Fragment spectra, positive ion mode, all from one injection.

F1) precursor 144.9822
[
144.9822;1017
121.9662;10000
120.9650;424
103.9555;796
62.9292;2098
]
Likely inorganic or metal-containing ion.

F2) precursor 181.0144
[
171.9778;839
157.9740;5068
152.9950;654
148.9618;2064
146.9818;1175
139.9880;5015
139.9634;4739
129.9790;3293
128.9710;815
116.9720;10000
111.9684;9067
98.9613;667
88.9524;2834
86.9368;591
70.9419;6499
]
Likely inorganic or metal-containing ion.

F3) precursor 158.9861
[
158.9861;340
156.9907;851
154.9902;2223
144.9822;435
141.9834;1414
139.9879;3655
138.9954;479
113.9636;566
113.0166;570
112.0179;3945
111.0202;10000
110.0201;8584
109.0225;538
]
Likely inorganic or metal-containing ion. This scan alone may not settle the call.
